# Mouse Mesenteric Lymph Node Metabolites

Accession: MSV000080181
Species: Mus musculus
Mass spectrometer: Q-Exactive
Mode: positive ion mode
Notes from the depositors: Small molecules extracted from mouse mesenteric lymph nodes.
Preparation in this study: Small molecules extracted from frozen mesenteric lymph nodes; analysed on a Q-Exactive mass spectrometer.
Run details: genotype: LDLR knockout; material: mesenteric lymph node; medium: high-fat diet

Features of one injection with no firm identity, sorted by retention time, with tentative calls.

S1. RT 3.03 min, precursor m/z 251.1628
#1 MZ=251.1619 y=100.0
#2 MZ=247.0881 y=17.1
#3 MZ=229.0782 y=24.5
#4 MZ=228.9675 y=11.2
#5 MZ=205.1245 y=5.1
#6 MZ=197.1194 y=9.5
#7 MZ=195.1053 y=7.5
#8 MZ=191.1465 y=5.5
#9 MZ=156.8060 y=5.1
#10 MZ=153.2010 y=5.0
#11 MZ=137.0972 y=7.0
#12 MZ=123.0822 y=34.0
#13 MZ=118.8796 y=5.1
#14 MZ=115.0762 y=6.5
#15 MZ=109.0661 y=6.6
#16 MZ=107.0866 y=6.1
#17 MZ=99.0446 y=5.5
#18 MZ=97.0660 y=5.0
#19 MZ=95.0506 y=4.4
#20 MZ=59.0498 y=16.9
Small ions: 115.0762 C6H11O2+, 97.0660 C6H9O+, 59.0498 C3H7O+. No confident formula. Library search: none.

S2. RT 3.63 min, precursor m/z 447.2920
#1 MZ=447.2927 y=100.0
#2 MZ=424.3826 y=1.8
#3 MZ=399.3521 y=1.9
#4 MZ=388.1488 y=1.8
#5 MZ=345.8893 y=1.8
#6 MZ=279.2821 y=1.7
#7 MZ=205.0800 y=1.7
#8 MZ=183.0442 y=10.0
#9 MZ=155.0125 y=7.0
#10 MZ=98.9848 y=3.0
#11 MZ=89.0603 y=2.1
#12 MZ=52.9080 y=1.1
Composition C21H44NaO8+; not identified further. This ion alone may not settle the call.

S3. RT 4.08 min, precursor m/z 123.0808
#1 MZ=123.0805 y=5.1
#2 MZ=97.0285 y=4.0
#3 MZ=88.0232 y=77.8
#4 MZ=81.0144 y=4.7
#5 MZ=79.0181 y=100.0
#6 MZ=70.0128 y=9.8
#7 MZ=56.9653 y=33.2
Likely formula C8H10O ([M+H]+, ion C8H11O+). Some main peaks are unassigned, so the spectrum may be mixed.
